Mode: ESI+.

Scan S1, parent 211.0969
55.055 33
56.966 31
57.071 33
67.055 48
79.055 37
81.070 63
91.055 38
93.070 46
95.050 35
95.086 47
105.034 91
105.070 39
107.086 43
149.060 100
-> Ion C11H15O4+, likely [M+H]+ of C11H14O4; structure open. tR 2.4 min.
Peak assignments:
- 55.055 C4H7+ (loss of C7H8O4)
- 57.071 C4H9+ (loss of C7H6O4)
- 67.055 C5H7+ (loss of C6H8O4)
- 79.055 C6H7+ (loss of C5H8O4)
- 81.070 C6H9+ (loss of C5H6O4)
- 91.055 C7H7+ (loss of C4H8O4)
- 93.070 C7H9+ (loss of C4H6O4)
- 95.050 C6H7O+ (loss of C5H8O3)
- 95.086 C7H11+ (loss of C4H4O4)
- 105.034 C7H5O+ (loss of C4H10O3)
- 105.070 C8H9+ (loss of C3H6O4)
- 107.086 C8H11+ (loss of C3H4O4)
- 149.060 C9H9O2+ (loss of C2H6O2)

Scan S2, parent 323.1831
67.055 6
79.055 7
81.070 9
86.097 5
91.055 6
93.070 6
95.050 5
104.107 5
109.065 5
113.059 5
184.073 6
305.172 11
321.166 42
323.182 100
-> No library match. Tentative formulas, best first: C14H31N2O2S2+ (score 0.18, explains 91%). By mass alone: 104.107 C5H14NO+, 95.050 C6H7O+, 93.070 C7H9+, 91.055 C7H7+, 86.097 C5H12N+, 81.070 C6H9+, 79.055 C6H7+, 67.055 C5H7+. tR 2.4 min.

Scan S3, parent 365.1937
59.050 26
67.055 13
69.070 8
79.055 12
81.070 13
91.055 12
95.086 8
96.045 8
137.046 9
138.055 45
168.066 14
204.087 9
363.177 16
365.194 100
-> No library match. No confident formula. By mass alone: 96.045 C5H6NO+, 95.086 C7H11+, 91.055 C7H7+, 81.070 C6H9+, 79.055 C6H7+, 69.070 C5H9+, 67.055 C5H7+, 59.050 C3H7O+. tR 2.5 min.

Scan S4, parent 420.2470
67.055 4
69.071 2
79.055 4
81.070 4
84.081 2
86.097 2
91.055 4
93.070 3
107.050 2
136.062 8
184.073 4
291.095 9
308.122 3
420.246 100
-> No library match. No confident formula. By mass alone: 107.050 C7H7O+, 93.070 C7H9+, 91.055 C7H7+, 86.097 C5H12N+, 84.081 C5H10N+, 81.070 C6H9+, 79.055 C6H7+, 69.071 C5H9+, 67.055 C5H7+. tR 2.5 min.

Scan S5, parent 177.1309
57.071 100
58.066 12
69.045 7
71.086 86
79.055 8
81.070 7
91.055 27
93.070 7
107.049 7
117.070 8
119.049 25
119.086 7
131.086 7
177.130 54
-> Ion C9H21OS+, likely [M+H]+ of C9H20OS; structure open. tR 2.6 min.
Peak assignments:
- 57.071 C4H9+ (loss of C5H12OS)
- 71.086 C5H11+ (loss of C4H10OS)
- 81.070 C6H9+ (loss of C3H12OS)
- 177.130 C9H21OS+ (precursor)

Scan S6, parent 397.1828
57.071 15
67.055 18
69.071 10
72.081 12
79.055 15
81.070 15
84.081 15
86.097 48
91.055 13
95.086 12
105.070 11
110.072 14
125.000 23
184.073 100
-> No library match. Tentative formulas, best first: C16H25N6O6+ (score 0.11, explains 94%). By mass alone: 110.072 C5H8N3+, 105.070 C8H9+, 95.086 C7H11+, 91.055 C7H7+, 86.097 C5H12N+, 84.081 C5H10N+, 81.070 C6H9+, 79.055 C6H7+, 72.081 C4H10N+, 69.071 C5H9+, 67.055 C5H7+, 57.071 C4H9+. tR 2.7 min.

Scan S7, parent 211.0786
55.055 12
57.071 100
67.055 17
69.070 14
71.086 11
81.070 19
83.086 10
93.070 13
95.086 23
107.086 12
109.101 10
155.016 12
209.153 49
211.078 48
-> Tentative composition C11H15O2S+. The call may need more than this one scan. tR 2.7 min.
Peak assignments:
- 55.055 C4H7+ (loss of C7H8O2S)
- 57.071 C4H9+ (loss of C7H6O2S)
- 67.055 C5H7+ (loss of C6H8O2S)
- 69.070 C5H9+ (loss of C6H6O2S)
- 71.086 C5H11+ (loss of C6H4O2S)
- 81.070 C6H9+ (loss of C5H6O2S)
- 83.086 C6H11+ (loss of C5H4O2S)
- 93.070 C7H9+ (loss of C4H6O2S)
- 95.086 C7H11+ (loss of C4H4O2S)
- 107.086 C8H11+ (loss of C3H4O2S)
- 109.101 C8H13+ (loss of C3H2O2S)
- 155.016 C7H7O2S+ (loss of C4H8)
- 211.078 C11H15O2S+ (precursor)

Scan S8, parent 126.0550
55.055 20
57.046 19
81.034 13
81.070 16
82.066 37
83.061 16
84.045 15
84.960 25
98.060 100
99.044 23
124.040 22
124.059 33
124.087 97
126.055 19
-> Tentative composition C6H8NO2+. tR 2.8 min.
Peak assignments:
- 55.055 C4H7+ (loss of C2HNO2)
- 81.034 C5H5O+ (loss of CH3NO)
- 82.066 C5H8N+ (loss of CO2)
- 84.045 C4H6NO+ (loss of C2H2O)
- 98.060 C5H8NO+ (loss of CO)
- 99.044 C5H7O2+ (loss of HCN)
- 126.055 C6H8NO2+ (precursor)

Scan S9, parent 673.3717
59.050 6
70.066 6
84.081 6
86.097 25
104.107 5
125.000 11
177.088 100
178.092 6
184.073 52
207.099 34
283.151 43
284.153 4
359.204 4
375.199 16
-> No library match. No confident formula. By mass alone: 104.107 C5H14NO+, 86.097 C5H12N+, 84.081 C5H10N+, 70.066 C4H8N+, 59.050 C3H7O+. tR 2.8 min.

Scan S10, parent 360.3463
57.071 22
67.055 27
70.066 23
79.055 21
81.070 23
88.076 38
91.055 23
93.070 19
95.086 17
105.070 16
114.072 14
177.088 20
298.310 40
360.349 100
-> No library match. Tentative formulas, best first: C21H46NO3+ (score 0.77, explains 83%). Under C21H46NO3+: main product ions: 298.310 C19H40NO+, 105.070 C8H9+, 95.086 C7H11+, 93.070 C7H9+, 91.055 C7H7+, 88.076 C4H10NO+, 81.070 C6H9+, 79.055 C6H7+, 70.066 C4H8N+, 67.055 C5H7+, 57.071 C4H9+. tR 2.8 min.

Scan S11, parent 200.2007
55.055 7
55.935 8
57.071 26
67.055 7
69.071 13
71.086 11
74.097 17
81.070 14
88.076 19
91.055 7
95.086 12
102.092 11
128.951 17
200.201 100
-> Ion formula C12H26NO+; adduct and structure open. A better scan would help confirm this. tR 2.9 min.
Peak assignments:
- 55.055 C4H7+ (loss of C8H19NO)
- 57.071 C4H9+ (loss of C8H17NO)
- 67.055 C5H7+ (loss of C7H19NO)
- 69.071 C5H9+ (loss of C7H17NO)
- 71.086 C5H11+ (loss of C7H15NO)
- 74.097 C4H12N+ (loss of C8H14O)
- 81.070 C6H9+ (loss of C6H17NO)
- 88.076 C4H10NO+ (loss of C8H16)
- 95.086 C7H11+ (loss of C5H15NO)
- 102.092 C5H12NO+ (loss of C7H14)
- 200.201 C12H26NO+ (precursor)
Ranked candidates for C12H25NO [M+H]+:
- Dodecanamide, CCCCCCCCCCCC(N)=O, p=0.17
- something else, p=0.83

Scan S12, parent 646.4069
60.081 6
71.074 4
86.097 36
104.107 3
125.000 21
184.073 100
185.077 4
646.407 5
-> Tentative composition C33H61NO9P+. tR 3.0 min.
Peak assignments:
- 60.081 C3H10N+
- 86.097 C5H12N+
- 125.000 C2H6O4P+
- 184.073 C5H15NO4P+
- 646.407 C33H61NO9P+ (precursor)

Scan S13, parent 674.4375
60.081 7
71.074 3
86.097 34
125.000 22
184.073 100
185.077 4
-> Tentative composition C35H65NO9P+. Class: Glycerophospholipids. tR 3.0 min.
Peak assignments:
- 60.081 C3H10N+
- 86.097 C5H12N+
- 125.000 C2H6O4P+
- 184.073 C5H15NO4P+

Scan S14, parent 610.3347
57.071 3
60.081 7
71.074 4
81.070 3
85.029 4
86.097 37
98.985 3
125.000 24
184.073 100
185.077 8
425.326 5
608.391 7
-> A weak lead: PS 22:1;O, C28H52NO11P, [M+H]+. tR 3.1 min.
Peak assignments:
- 60.081 C3H10N+
- 85.029 C4H5O2+
- 86.097 C5H12N+
- 125.000 C2H6O4P+
- 184.073 C5H15NO4P+
- 425.326 C25H45O5+ (loss of C3H8NO6P)

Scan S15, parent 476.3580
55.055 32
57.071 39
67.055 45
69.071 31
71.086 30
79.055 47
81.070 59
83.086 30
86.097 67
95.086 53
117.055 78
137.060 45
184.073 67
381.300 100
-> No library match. No confident formula. By mass alone: 117.055 C5H9O3+, 95.086 C7H11+, 86.097 C5H12N+, 83.086 C6H11+, 81.070 C6H9+, 79.055 C6H7+, 71.086 C5H11+, 69.071 C5H9+, 67.055 C5H7+, 57.071 C4H9+, 55.055 C4H7+. tR 3.2 min.

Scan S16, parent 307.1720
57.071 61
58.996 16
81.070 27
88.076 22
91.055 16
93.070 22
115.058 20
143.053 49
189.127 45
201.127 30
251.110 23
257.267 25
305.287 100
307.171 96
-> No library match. No confident formula. Mass differences fit C4H8 to 251.110. By mass alone: 93.070 C7H9+, 91.055 C7H7+, 88.076 C4H10NO+, 81.070 C6H9+, 57.071 C4H9+. tR 3.2 min.

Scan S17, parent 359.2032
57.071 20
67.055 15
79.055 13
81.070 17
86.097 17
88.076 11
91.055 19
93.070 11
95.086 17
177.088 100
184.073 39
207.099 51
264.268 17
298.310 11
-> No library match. No confident formula. By mass alone: 95.086 C7H11+, 93.070 C7H9+, 91.055 C7H7+, 88.076 C4H10NO+, 86.097 C5H12N+, 81.070 C6H9+, 79.055 C6H7+, 67.055 C5H7+, 57.071 C4H9+. tR 3.3 min.

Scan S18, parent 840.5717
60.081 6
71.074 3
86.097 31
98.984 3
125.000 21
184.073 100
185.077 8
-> Tentative composition C46H83NO10P+. Another ion of the same compound would help confirm this. tR 3.6 min.
Peak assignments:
- 60.081 C3H10N+
- 86.097 C5H12N+
- 125.000 C2H6O4P+
- 184.073 C5H15NO4P+

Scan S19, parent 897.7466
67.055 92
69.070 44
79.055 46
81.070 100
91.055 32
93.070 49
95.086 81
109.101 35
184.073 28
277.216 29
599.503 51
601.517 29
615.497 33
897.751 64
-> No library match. No confident formula. By mass alone: 109.101 C8H13+, 95.086 C7H11+, 93.070 C7H9+, 91.055 C7H7+, 81.070 C6H9+, 79.055 C6H7+, 69.070 C5H9+, 67.055 C5H7+. tR 4.6 min.

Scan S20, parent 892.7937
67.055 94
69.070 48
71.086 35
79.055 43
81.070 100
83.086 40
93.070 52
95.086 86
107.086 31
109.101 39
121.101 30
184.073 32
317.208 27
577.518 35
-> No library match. No confident formula. By mass alone: 121.101 C9H13+, 109.101 C8H13+, 107.086 C8H11+, 95.086 C7H11+, 93.070 C7H9+, 83.086 C6H11+, 81.070 C6H9+, 79.055 C6H7+, 71.086 C5H11+, 69.070 C5H9+, 67.055 C5H7+. tR 4.7 min.

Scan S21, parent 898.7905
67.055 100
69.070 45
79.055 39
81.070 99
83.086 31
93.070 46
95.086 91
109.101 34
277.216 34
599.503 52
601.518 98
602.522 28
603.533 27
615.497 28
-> Tentative composition C57H104NO6+. tR 5.2 min.
Peak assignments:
- 67.055 C5H7+
- 69.070 C5H9+
- 79.055 C6H7+
- 81.070 C6H9+
- 83.086 C6H11+
- 93.070 C7H9+
- 95.086 C7H11+
- 109.101 C8H13+
- 599.503 C39H67O4+
- 601.518 C39H69O4+

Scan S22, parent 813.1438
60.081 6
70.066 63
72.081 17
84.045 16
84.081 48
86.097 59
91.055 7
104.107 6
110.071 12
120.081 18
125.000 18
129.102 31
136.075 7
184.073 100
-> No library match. No confident formula. By mass alone: 120.081 C8H10N+, 110.071 C5H8N3+, 104.107 C5H14NO+, 91.055 C7H7+, 86.097 C5H12N+, 84.081 C5H10N+, 84.045 C4H6NO+, 72.081 C4H10N+, 70.066 C4H8N+, 60.081 C3H10N+. tR 5.9 min.

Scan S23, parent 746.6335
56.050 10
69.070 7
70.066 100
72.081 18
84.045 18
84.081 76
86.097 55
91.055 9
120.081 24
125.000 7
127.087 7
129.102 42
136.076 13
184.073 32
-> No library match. No confident formula. By mass alone: 120.081 C8H10N+, 91.055 C7H7+, 86.097 C5H12N+, 84.081 C5H10N+, 84.045 C4H6NO+, 72.081 C4H10N+, 70.066 C4H8N+, 69.070 C5H9+, 56.050 C3H6N+. tR 5.9 min.

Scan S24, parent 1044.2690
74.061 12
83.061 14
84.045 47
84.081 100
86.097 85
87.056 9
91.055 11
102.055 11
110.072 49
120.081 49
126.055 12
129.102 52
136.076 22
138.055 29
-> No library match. No confident formula. By mass alone: 136.076 C8H10NO+, 120.081 C8H10N+, 110.072 C5H8N3+, 102.055 C4H8NO2+, 91.055 C7H7+, 87.056 C3H7N2O+, 86.097 C5H12N+, 84.081 C5H10N+, 84.045 C4H6NO+, 83.061 C4H7N2+, 74.061 C3H8NO+. tR 5.9 min.

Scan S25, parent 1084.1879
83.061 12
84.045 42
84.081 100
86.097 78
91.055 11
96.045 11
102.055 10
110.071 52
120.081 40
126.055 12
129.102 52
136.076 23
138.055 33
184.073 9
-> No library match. No confident formula. By mass alone: 120.081 C8H10N+, 110.071 C5H8N3+, 102.055 C4H8NO2+, 96.045 C5H6NO+, 91.055 C7H7+, 86.097 C5H12N+, 84.081 C5H10N+, 84.045 C4H6NO+, 83.061 C4H7N2+. tR 5.9 min.

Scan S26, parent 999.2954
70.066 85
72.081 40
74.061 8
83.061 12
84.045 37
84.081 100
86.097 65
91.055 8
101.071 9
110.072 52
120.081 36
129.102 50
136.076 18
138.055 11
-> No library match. No confident formula. By mass alone: 138.055 C7H8NO2+, 120.081 C8H10N+, 110.072 C5H8N3+, 101.071 C4H9N2O+, 91.055 C7H7+, 86.097 C5H12N+, 84.081 C5H10N+, 84.045 C4H6NO+, 83.061 C4H7N2+, 74.061 C3H8NO+, 72.081 C4H10N+, 70.066 C4H8N+. tR 6.0 min.

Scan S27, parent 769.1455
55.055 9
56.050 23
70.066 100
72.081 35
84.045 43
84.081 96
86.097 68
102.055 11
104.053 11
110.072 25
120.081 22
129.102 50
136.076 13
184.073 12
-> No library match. No confident formula. By mass alone: 136.076 C8H10NO+, 120.081 C8H10N+, 110.072 C5H8N3+, 102.055 C4H8NO2+, 86.097 C5H12N+, 84.081 C5H10N+, 84.045 C4H6NO+, 72.081 C4H10N+, 70.066 C4H8N+, 56.050 C3H6N+, 55.055 C4H7+. tR 6.0 min.

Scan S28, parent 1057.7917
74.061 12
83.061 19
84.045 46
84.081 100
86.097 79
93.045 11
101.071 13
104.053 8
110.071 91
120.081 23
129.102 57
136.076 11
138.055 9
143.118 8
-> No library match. No confident formula. By mass alone: 120.081 C8H10N+, 110.071 C5H8N3+, 101.071 C4H9N2O+, 93.045 C5H5N2+, 86.097 C5H12N+, 84.081 C5H10N+, 84.045 C4H6NO+, 83.061 C4H7N2+, 74.061 C3H8NO+. tR 6.0 min.

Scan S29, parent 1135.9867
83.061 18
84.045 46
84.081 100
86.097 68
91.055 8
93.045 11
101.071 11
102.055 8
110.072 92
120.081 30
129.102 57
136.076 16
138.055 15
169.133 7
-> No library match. No confident formula. By mass alone: 120.081 C8H10N+, 110.072 C5H8N3+, 102.055 C4H8NO2+, 101.071 C4H9N2O+, 93.045 C5H5N2+, 91.055 C7H7+, 86.097 C5H12N+, 84.081 C5H10N+, 84.045 C4H6NO+, 83.061 C4H7N2+. tR 6.0 min.

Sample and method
Organism: Mus musculus
Acquired on: Q Exactive
Latitude and longitude as deposited: 35.19 N, 97.44 W
Extract: methanol-water (1:1)
Material: heart slices
Method: C8 column, positive mode, Q Exactive
Dataset: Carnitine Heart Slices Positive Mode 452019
